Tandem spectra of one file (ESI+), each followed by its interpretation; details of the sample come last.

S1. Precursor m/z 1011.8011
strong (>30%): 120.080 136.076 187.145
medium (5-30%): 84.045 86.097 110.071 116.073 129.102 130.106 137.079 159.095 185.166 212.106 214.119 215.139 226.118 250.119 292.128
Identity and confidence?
Small ions: 86.097 C5H12N+, 84.045 C4H6NO+. Possible markers: 86.097 (leucine or isoleucine immonium). Formula: undetermined. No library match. Observed at 4.8 min.

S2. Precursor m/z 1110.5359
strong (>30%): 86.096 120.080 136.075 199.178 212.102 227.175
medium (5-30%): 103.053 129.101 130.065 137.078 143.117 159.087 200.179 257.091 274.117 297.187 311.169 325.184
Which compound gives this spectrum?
Small ions: 86.096 C5H12N+. Possible markers: 86.096 (leucine or isoleucine immonium). Formula: undetermined. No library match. Observed at 5.1 min.

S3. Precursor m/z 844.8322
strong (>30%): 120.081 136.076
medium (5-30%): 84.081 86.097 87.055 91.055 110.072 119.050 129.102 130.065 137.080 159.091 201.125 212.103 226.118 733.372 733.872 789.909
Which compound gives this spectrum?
Small ions: 120.081 C8H10N+, 91.055 C7H7+, 87.055 C3H7N2O+, 86.097 C5H12N+, 84.081 C5H10N+. Possible markers: 120.081 (phenylalanine immonium), 86.097 (leucine or isoleucine immonium). Formula: undetermined. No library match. Observed at 4.9 min.

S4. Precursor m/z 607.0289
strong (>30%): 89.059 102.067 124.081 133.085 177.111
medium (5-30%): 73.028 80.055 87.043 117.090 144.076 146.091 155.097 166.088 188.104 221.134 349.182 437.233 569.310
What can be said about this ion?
Small ions: 144.076 C5H10N3O2+, 89.059 C4H9O2+, 87.043 C4H7O2+, 73.028 C3H5O2+. Possible markers: 89.059 (polyethylene glycol unit). Formula: undetermined. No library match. Observed at 5.1 min.

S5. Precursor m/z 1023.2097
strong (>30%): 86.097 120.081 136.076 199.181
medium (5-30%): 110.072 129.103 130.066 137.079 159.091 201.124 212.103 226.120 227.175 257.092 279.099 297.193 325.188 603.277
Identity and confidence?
Small ions: 130.066 C9H8N+, 120.081 C8H10N+, 86.097 C5H12N+. Possible markers: 120.081 (phenylalanine immonium), 86.097 (leucine or isoleucine immonium). Formula: undetermined. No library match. Observed at 4.9 min.

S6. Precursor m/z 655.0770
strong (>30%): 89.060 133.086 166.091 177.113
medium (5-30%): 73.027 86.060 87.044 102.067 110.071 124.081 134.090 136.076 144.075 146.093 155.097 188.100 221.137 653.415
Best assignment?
Small ions: 89.060 C4H9O2+, 87.044 C4H7O2+, 86.060 C4H8NO+. Possible markers: 89.060 (polyethylene glycol unit). Formula: undetermined. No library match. Observed at 4.7 min.

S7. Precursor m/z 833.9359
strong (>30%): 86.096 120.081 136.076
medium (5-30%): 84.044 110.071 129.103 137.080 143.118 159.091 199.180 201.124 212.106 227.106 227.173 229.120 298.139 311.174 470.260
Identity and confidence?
Small ions: 120.081 C8H10N+, 86.096 C5H12N+. Possible markers: 120.081 (phenylalanine immonium), 86.096 (leucine or isoleucine immonium). Formula: undetermined. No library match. Observed at 4.8 min.

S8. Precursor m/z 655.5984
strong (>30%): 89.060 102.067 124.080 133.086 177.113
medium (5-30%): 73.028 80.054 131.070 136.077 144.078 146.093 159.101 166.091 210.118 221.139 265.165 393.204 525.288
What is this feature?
Small ions: 136.077 C8H10NO+, 89.060 C4H9O2+, 73.028 C3H5O2+. Possible markers: 89.060 (polyethylene glycol unit). Formula: undetermined. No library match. Observed at 5.0 min.

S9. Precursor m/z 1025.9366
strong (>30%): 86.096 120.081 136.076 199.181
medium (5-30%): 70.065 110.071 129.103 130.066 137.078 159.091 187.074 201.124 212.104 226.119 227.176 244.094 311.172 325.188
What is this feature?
Small ions: 130.066 C9H8N+, 120.081 C8H10N+, 86.096 C5H12N+, 70.065 C4H8N+. Possible markers: 130.066 (indole methylene), 120.081 (phenylalanine immonium), 86.096 (leucine or isoleucine immonium). Formula: undetermined. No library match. Observed at 4.9 min.

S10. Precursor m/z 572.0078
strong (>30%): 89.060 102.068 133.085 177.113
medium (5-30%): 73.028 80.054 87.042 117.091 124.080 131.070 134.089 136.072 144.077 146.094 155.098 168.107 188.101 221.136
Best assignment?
Small ions: 89.060 C4H9O2+, 73.028 C3H5O2+. Possible markers: 89.060 (polyethylene glycol unit). Formula: undetermined. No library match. Observed at 5.1 min.

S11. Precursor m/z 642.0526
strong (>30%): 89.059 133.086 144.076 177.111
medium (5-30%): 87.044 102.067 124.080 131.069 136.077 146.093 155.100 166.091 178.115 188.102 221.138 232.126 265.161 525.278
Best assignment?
Small ions: 144.076 C5H10N3O2+, 136.077 C8H10NO+, 87.044 C4H7O2+. Formula: undetermined. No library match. Observed at 4.6 min.

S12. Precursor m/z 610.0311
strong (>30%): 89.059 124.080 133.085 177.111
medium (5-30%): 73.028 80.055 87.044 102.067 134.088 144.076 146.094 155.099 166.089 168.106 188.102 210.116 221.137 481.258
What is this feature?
Small ions: 144.076 C5H10N3O2+, 89.059 C4H9O2+, 87.044 C4H7O2+, 73.028 C3H5O2+. Possible markers: 89.059 (polyethylene glycol unit). Formula: undetermined. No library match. Observed at 5.1 min.

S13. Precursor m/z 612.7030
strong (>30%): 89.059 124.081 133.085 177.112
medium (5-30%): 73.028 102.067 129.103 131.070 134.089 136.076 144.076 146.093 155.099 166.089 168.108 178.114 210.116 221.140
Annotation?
Small ions: 89.059 C4H9O2+, 73.028 C3H5O2+. Possible markers: 89.059 (polyethylene glycol unit). Formula: undetermined. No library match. Observed at 4.6 min.

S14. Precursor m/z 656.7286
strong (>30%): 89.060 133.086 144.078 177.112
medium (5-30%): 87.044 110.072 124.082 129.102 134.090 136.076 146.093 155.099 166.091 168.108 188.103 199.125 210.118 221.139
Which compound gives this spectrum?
Small ions: 89.060 C4H9O2+, 87.044 C4H7O2+. Possible markers: 89.060 (polyethylene glycol unit). Formula: undetermined. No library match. Observed at 4.7 min.

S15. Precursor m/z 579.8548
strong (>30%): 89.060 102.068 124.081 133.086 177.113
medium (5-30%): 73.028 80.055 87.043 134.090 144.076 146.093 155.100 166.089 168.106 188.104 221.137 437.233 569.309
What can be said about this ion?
Small ions: 89.060 C4H9O2+, 73.028 C3H5O2+. Possible markers: 89.060 (polyethylene glycol unit). Formula: undetermined. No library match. Observed at 5.1 min.

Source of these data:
Source: Homo sapiens
MS platform: maXis
This injection: material: saliva; time: time point 5; method: Vials; extract: methanol
Dataset: SEED - Saliva Metabolomics
